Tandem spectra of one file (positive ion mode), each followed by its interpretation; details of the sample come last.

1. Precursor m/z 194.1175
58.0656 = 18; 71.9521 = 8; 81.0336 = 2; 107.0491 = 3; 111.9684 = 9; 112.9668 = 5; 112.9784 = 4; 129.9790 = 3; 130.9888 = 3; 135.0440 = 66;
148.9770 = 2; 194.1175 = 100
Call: C11H16NO2+; most likely C11H16NO2 as [M]+. No structure assigned. (p = 0.80). Elutes at 5.7 min.
Structure candidates for C11H16NO2 [M]+, most likely first: (4-carboxyphenyl)methyl-trimethylazanium, C[N+](C)(C)Cc1ccc(C(=O)O)cc1: 48%; (3-carboxyphenyl)methyl-trimethylazanium, C[N+](C)(C)Cc1cccc(C(=O)O)c1: 3%; none of these: 49%
Peak formulas, by exact mass: m/z 58.0656 C3H8N+; m/z 107.0491 C7H7O+ (C4H9NO lost); m/z 135.0440 C8H7O2+ (C3H9N lost); m/z 194.1175 C11H16NO2+ precursor

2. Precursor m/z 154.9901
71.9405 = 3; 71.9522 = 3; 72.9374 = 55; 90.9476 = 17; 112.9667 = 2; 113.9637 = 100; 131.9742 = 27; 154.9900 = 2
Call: Reads as inorganic or metal-containing ion. (p = 0.80). Elutes at 5.7 min.

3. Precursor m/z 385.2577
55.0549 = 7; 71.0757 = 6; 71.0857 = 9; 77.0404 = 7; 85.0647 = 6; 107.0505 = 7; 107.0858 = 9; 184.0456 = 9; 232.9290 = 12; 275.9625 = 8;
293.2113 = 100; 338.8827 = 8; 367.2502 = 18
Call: Best ion formula, uncertain: C21H37O6+. (p = 0.76). Elutes at 5.7 min.
Peak formulas, by exact mass: m/z 55.0549 C4H7+; m/z 71.0857 C5H11+; m/z 85.0647 C5H9O+; m/z 107.0858 C8H11+; m/z 293.2113 C18H29O3+ (C3H8O3 lost)

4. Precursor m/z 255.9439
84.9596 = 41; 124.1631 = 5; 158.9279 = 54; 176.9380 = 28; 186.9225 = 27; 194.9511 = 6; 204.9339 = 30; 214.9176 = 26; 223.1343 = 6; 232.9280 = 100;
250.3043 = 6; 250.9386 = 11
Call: Reads as inorganic or metal-containing ion. (p = 0.80). Elutes at 5.7 min.

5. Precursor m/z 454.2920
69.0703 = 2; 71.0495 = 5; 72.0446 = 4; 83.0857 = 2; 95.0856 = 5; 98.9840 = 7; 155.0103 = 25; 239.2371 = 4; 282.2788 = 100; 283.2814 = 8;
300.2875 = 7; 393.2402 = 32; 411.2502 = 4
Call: Probably LPE 16:0, C21H44NO7P, as [M+H]+. (p = 0.82). Elutes at 5.7 min.
Peak formulas, by exact mass: m/z 71.0495 C4H7O+; m/z 95.0856 C7H11+; m/z 98.9840 H4O4P+; m/z 155.0103 C3H8O5P+; m/z 239.2371 C16H31O+; m/z 282.2788 C18H36NO+; m/z 393.2402 C19H38O6P+ (C2H7NO lost)

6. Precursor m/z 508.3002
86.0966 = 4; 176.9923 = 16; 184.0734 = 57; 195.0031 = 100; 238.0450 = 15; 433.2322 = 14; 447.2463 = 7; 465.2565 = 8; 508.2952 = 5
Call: C22H48NNaO8P+; most likely C22H48NO8P as [M+Na]+. No structure assigned. (p = 0.73). Elutes at 5.7 min.
Peak formulas, by exact mass: m/z 176.9923 C3H7NaO5P+; m/z 195.0031 C3H9NaO6P+; m/z 238.0450 C5H14NNaO6P+; m/z 433.2322 C19H39NaO7P+ (C3H9NO lost); m/z 508.2952 C22H48NNaO8P+ precursor

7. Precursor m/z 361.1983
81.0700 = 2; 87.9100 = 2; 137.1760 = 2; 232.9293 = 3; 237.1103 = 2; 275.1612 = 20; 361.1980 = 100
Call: Best ion formula, uncertain: C19H30NaO5+. (p = 0.69). Elutes at 5.7 min.
Peak formulas, by exact mass: m/z 81.0700 C6H9+; m/z 237.1103 C11H18NaO4+; m/z 275.1612 C15H24NaO3+ (C4H6O2 lost); m/z 361.1980 C19H30NaO5+ precursor

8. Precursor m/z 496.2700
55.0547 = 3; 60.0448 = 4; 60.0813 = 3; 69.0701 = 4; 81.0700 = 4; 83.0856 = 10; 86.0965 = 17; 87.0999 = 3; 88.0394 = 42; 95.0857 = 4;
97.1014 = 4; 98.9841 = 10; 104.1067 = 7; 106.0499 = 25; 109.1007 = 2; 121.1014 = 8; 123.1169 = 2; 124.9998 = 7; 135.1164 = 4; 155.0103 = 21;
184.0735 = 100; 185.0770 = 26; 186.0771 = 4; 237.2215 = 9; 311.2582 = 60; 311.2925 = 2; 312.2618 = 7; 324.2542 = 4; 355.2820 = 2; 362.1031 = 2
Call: By mass alone: 121.1014 C9H13+, 106.0499 C3H8NO3+, 104.1067 C5H14NO+, 88.0394 C3H6NO2+, 86.0965 C5H12N+, 83.0856 C6H11+. No confident formula. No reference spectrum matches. Elutes at 5.7 min.

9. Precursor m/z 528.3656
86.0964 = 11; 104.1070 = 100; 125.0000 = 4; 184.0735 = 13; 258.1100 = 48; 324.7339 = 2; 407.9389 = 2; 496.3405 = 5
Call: Candidate ion formulas, none certain: C25H55NO8P+ (score 0.53, explains 91%). The first would be C25H54NO8P as [M+H]+. Assuming C25H55NO8P+: peaks explained: 496.3405 C24H51NO7P+, 258.1100 C8H21NO6P+, 184.0735 C5H15NO4P+, 104.1070 C5H14NO+, 86.0964 C5H12N+. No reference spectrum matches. Elutes at 5.8 min.

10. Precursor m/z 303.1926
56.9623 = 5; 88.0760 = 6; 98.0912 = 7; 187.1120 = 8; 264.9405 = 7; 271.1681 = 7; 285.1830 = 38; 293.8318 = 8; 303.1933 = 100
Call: A weak lead: FA 17:3;O, C17H28O3, [M+Na]+. This scan alone may not settle the call. (p = 0.53). Elutes at 5.8 min.
Peak formulas, by exact mass: m/z 271.1681 C16H24NaO2+ (CH4O lost); m/z 285.1830 C17H26NaO2+ (H2O lost); m/z 303.1933 C17H28NaO3+ precursor

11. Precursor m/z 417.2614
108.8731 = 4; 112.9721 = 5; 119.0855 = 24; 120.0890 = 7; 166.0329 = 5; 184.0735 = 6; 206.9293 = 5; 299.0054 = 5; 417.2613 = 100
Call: Best ion formula, uncertain: C23H38NaO5+. This scan alone may not settle the call. Elutes at 5.8 min.

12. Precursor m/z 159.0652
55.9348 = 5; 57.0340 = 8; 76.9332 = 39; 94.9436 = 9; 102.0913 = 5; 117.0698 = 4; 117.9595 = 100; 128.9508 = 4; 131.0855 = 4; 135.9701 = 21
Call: Best ion formula, uncertain: C7H11O4+. This scan alone may not settle the call. Much of the strong signal is not assigned to this ion. Elutes at 5.8 min.

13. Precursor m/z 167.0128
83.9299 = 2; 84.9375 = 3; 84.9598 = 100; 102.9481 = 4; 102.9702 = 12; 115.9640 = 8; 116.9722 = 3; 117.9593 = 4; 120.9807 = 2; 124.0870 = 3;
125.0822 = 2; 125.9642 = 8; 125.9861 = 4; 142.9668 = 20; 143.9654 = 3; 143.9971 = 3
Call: Reads as inorganic or metal-containing ion. (p = 0.80). Elutes at 5.8 min.

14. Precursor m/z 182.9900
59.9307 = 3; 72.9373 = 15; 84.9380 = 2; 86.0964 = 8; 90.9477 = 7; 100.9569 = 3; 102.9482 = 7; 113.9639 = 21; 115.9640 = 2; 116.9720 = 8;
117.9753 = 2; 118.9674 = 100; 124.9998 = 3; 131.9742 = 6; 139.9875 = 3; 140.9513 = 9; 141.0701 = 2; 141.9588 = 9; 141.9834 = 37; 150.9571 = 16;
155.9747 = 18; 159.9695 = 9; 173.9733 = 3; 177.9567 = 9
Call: Reads as inorganic or metal-containing ion. (p = 0.80). Elutes at 5.8 min.

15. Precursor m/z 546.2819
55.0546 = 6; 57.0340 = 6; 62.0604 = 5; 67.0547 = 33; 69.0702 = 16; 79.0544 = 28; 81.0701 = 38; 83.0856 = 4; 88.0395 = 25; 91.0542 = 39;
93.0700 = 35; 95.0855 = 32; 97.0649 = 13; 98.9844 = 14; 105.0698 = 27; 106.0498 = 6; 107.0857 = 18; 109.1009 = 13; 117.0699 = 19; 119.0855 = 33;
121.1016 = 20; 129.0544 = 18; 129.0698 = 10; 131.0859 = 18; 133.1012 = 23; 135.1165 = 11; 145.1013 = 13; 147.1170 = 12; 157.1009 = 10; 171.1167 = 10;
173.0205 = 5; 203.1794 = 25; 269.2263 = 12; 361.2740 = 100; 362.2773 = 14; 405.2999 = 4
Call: A weak lead: LPS 20:4, C26H44NO9P, [M+H]+. (p = 0.54). Elutes at 5.9 min.
Peak formulas, by exact mass: m/z 55.0546 C4H7+; m/z 57.0340 C3H5O+; m/z 62.0604 C2H8NO+; m/z 67.0547 C5H7+; m/z 69.0702 C5H9+; m/z 79.0544 C6H7+; m/z 81.0701 C6H9+; m/z 83.0856 C6H11+; m/z 88.0395 C3H6NO2+; m/z 91.0542 C7H7+; m/z 93.0700 C7H9+; m/z 95.0855 C7H11+; m/z 97.0649 C6H9O+; m/z 98.9844 H4O4P+; m/z 105.0698 C8H9+; m/z 106.0498 C3H8NO3+; m/z 107.0857 C8H11+; m/z 109.1009 C8H13+; m/z 117.0699 C9H9+; m/z 119.0855 C9H11+; m/z 121.1016 C9H13+; m/z 129.0544 C6H9O3+; m/z 129.0698 C10H9+; m/z 131.0859 C10H11+; m/z 133.1012 C10H13+; m/z 135.1165 C10H15+; m/z 145.1013 C11H13+; m/z 147.1170 C11H15+; m/z 157.1009 C12H13+; m/z 171.1167 C13H15+; m/z 173.0205 C3H10O6P+; m/z 203.1794 C15H23+; m/z 269.2263 C20H29+; m/z 361.2740 C23H37O3+; m/z 405.2999 C25H41O4+

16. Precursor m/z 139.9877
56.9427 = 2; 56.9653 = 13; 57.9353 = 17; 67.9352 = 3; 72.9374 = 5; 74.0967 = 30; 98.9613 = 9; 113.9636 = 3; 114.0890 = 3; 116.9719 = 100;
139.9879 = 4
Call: Reads as inorganic or metal-containing ion. (p = 0.80). Elutes at 5.9 min.

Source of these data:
Source: Mus musculus
Mass spectrometer: Q Exactive
Preparation in this study: Organ samples extracted and analysed by untargeted LC-MS/MS on a Q Exactive, MS1 scan range m/z 100-1500.
Sex: female
Material: lung
Project: ABX 3D Mouse Plates 22-28
Tags: 3DMouse
